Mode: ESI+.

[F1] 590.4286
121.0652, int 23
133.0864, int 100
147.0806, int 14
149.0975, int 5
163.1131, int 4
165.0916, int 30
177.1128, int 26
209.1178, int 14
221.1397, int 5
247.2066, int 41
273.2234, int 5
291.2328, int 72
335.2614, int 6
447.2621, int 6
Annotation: [M+NH4]+ of C31H56O9; a weak lead is CCCCCCCCCc1ccc(OCCOCCOCCOCCOCCOCCOCCOCCO)cc1 or something close to it. Elutes at 7.1 min.
Possible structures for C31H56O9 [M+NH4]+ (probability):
CCCCCCCCCc1ccc(OCCOCCOCCOCCOCCOCCOCCOCCO)cc1 0.32
CCCCCCC(C)(C)c1ccc(OCCOCCOCCOCCOCCOCCOCCOCCO)cc1 0.06
CCC(C)CCC(CC)c1ccc(OCCOCCOCCOCCOCCOCCOCCOCCO)cc1 0.04
CCCCC(CCCC)c1ccc(OCCOCCOCCOCCOCCOCCOCCOCCO)cc1 0.04
CCCCCC(C)(CC)c1ccc(OCCOCCOCCOCCOCCOCCOCCOCCO)cc1 0.03
not listed 0.51
Assigned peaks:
121.0652 C8H9O+
147.0806 C10H11O+
149.0975 C10H13O+
163.1131 C11H15O+
165.0916 C10H13O2+
209.1178 C12H17O3+
247.2066 C17H27O+
273.2234 C19H29O+
291.2328 C19H31O2+
447.2621 C22H39O9+

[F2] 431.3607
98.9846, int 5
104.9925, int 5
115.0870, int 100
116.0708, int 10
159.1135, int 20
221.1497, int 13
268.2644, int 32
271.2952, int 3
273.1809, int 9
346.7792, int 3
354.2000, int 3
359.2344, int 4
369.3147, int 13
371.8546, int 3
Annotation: By mass alone: 159.1135 C7H15N2O2+, 116.0708 C5H10NO2+, 115.0870 C5H11N2O+. Elutes at 7.2 min.

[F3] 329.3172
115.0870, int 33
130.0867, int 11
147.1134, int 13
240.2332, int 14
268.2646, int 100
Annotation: Ion C19H41N2O2+, likely [M+H]+ of C19H40N2O2; structure open. Elutes at 7.4 min.
Possible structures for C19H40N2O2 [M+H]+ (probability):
N,N-dimethyl-3-(tetradecanoylamino)propan-1-amine oxide, CCCCCCCCCCCCCC(=O)NCCC[N+](C)(C)[O-] 0.20
not listed 0.80
Assigned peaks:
115.0870 C5H11N2O+
130.0867 C6H12NO2+
147.1134 C6H15N2O2+
240.2332 C15H30NO+
268.2646 C17H34NO+

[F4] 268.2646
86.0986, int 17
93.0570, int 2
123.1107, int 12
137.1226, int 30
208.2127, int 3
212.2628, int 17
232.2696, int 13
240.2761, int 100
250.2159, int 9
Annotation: Tentative composition C17H34NO+. A better scan would help confirm this. Much of the strong signal is not assigned to this ion. Elutes at 7.5 min.

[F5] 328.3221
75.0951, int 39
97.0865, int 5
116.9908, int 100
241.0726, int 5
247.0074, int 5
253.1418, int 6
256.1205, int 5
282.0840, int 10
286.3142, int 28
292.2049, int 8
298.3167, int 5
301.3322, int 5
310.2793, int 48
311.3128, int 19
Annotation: Tentative composition C20H42NO2+. Much of the strong signal is not assigned to this ion. Elutes at 7.6 min.

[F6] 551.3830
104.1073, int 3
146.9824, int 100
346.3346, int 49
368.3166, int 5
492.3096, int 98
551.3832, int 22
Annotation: Tentative composition C32H52N2NaO4+. Another ion of the same compound would help confirm this. Elutes at 7.6 min.
Assigned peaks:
346.3346 C23H42N2+•
368.3166 C22H42NO3+
492.3096 C29H43NNaO4+
551.3832 C32H52N2NaO4+ precursor

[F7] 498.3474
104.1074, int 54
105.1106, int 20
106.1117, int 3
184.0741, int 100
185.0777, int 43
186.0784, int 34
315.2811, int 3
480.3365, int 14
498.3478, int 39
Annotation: Tentative composition C24H51NO7P+. The selected precursor is its M+2 isotope peak. Elutes at 7.7 min.

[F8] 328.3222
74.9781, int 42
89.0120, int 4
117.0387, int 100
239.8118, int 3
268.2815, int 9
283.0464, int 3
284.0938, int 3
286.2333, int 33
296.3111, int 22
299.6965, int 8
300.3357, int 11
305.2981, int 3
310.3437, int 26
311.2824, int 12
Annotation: Ion formula C20H42NO2+; adduct and structure open. Much of the strong signal is not assigned to this ion. Elutes at 7.8 min.

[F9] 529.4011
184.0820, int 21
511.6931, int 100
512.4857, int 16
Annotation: Tentative composition C32H53N2O4+. A better scan would help confirm this. Much of the strong signal is not assigned to this ion. Elutes at 7.9 min.

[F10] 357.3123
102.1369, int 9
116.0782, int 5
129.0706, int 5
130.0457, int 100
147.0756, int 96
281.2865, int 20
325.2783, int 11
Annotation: Tentative composition C20H41N2O3+. Elutes at 7.9 min.

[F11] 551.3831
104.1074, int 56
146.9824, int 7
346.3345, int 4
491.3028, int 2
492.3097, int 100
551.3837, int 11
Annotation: Tentative composition C32H52N2NaO4+. Another ion of the same compound would help confirm this. Elutes at 8.0 min.
Assigned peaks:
104.1074 C5H14NO+
492.3097 C29H43NNaO4+
551.3837 C32H52N2NaO4+ precursor

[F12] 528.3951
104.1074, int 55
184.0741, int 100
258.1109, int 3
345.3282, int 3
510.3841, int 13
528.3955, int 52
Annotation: Losses from the precursor: H2O to 510.3841. By mass alone: 104.1074 C5H14NO+. Possible markers: 104.1074 (choline). Elutes at 8.0 min.

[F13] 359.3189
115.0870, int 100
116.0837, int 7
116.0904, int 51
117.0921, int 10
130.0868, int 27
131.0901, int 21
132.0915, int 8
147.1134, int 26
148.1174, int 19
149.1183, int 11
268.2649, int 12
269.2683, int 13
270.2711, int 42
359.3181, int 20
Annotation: By mass alone: 149.1183 C7H17O3+, 147.1134 C6H15N2O2+, 130.0868 C6H12NO2+, 115.0870 C5H11N2O+. Elutes at 8.0 min.

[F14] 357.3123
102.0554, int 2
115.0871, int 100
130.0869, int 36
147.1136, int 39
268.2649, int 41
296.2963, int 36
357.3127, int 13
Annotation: Ion C20H41N2O3+, likely [M+H]+ of C20H40N2O3; structure open. Likely class: Carboxylic acids and derivatives. Elutes at 8.1 min.
Possible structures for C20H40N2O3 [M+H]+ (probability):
N6-myristoyl lysine, CCCCCCCCCCCCCC(=O)NCCCCC(N)C(=O)O 0.24
2,5-diaminopentanoic acid pentadecanoic acid, CCCCCCCCCCCCCCC(=O)NC(CCCN)C(=O)O 0.13
Lys-C14:0, CCCCCCCCCCCCCC(=O)NC(CCCCN)C(=O)O 0.13
not listed 0.50
Assigned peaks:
115.0871 C5H11N2O+
130.0869 C6H12NO2+
147.1136 C6H15N2O2+
268.2649 C17H34NO+
296.2963 C19H38NO+
357.3127 C20H41N2O3+ precursor

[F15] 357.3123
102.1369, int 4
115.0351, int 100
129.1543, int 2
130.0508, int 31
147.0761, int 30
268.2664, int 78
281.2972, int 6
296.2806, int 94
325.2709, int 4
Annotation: Ion formula C20H41N2O3+; adduct and structure open. A better scan would help confirm this. Much of the strong signal is not assigned to this ion. Elutes at 8.1 min.

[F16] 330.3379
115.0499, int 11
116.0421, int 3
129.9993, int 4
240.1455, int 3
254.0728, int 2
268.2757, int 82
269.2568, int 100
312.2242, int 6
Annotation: Tentative composition C20H44NO2+. Much of the strong signal is not assigned to this ion. Elutes at 8.2 min.

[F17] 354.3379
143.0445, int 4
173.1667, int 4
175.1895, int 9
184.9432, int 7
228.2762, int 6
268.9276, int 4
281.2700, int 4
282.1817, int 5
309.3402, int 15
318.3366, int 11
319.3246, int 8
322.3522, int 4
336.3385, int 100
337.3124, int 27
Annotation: Tentative composition C22H44NO2+. Much of the strong signal is not assigned to this ion. Elutes at 8.3 min.

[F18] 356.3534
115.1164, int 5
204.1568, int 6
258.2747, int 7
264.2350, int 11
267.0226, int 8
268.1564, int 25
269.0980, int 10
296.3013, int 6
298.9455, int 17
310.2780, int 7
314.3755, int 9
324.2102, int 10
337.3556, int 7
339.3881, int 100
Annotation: Ion formula C22H46NO2+; adduct and structure open. Much of the strong signal is not assigned to this ion. Elutes at 8.3 min.

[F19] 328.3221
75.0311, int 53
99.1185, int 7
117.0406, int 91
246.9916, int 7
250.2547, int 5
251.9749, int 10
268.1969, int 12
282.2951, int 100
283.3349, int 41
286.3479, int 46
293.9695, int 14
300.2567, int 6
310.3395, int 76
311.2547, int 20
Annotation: Tentative composition C20H42NO2+. Much of the strong signal is not assigned to this ion. Elutes at 8.3 min.

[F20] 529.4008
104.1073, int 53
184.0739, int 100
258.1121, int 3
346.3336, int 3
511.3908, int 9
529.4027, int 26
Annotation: Candidate ion formulas, none certain: C32H53N2O4+ (score 0.77, explains 93%). If C32H53N2O4+: peaks explained: 511.3908 C32H51N2O3+, 104.1073 C5H14NO+. Elutes at 8.3 min.

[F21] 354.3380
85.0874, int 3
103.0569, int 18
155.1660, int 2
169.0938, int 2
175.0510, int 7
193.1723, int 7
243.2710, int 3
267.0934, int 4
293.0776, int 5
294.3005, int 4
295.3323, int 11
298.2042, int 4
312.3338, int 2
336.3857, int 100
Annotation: Tentative composition C22H44NO2+. A better scan would help confirm this. Much of the strong signal is not assigned to this ion. Elutes at 8.4 min.

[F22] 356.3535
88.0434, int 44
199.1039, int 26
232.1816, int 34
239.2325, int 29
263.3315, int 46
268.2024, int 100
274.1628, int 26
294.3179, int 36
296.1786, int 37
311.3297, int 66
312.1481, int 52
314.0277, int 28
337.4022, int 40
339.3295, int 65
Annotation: Ion formula C22H46NO2+; adduct and structure open. Much of the strong signal is not assigned to this ion. Elutes at 8.4 min.

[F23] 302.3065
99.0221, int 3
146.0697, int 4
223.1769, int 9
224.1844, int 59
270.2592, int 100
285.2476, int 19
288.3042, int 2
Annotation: Ion formula C18H40NO2+; adduct and structure open. Much of the strong signal is not assigned to this ion. Elutes at 8.5 min.

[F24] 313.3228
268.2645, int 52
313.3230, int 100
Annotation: Tentative composition C19H41N2O+. A better scan would help confirm this. Elutes at 8.5 min.
Possible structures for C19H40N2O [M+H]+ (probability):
N-[2-(dimethylamino)ethyl]pentadecanamide, CCCCCCCCCCCCCCC(=O)NCCN(C)C 0.13
N-[3-(dimethylamino)propyl]tetradecanamide, CCCCCCCCCCCCCC(=O)NCCCN(C)C 0.04
not listed 0.83
Assigned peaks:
268.2645 C17H34NO+
313.3230 C19H41N2O+ precursor

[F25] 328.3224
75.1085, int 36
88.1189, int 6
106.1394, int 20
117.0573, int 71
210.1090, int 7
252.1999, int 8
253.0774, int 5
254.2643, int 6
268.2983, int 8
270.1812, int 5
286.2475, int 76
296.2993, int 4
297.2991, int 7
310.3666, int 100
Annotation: Tentative composition C20H42NO2+. Much of the strong signal is not assigned to this ion. Elutes at 8.7 min.

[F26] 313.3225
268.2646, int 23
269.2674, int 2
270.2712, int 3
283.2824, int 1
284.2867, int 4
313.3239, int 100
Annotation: Ion C19H41N2O+, likely [M+H]+ of C19H40N2O; structure open. Elutes at 8.7 min.
Possible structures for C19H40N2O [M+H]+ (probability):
N-[3-(dimethylamino)propyl]tetradecanamide, CCCCCCCCCCCCCC(=O)NCCCN(C)C 0.43
N-[2-(dimethylamino)ethyl]pentadecanamide, CCCCCCCCCCCCCCC(=O)NCCN(C)C 0.12
N-[2-(dimethylamino)ethyl]-N-methyltetradecanamide, CCCCCCCCCCCCCC(=O)N(C)CCN(C)C 0.05
not listed 0.40
Assigned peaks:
268.2646 C17H34NO+
313.3239 C19H41N2O+ precursor

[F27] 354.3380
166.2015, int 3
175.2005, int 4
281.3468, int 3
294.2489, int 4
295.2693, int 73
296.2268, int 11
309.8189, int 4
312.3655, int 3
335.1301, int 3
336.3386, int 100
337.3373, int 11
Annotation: Tentative composition C22H44NO2+. A better scan would help confirm this. Much of the strong signal is not assigned to this ion. Elutes at 8.7 min.

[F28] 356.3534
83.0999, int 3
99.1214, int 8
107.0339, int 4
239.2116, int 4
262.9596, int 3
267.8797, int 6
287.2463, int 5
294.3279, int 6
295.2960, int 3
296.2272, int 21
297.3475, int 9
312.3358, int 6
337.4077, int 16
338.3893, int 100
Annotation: Ion formula C22H46NO2+; adduct and structure open. Much of the strong signal is not assigned to this ion. Elutes at 8.8 min.

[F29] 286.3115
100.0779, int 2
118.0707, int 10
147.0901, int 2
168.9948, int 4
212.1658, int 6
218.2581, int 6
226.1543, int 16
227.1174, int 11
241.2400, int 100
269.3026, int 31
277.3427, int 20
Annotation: Tentative composition C18H40NO+. Elutes at 8.8 min.

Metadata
Organism or sample type: Homo sapiens
Mass spectrometer: LTQ Orbitrap Velos
Run details: material: cells; treatment: viral protein S plasmid; time: 48 h; strain: HEK293T
Data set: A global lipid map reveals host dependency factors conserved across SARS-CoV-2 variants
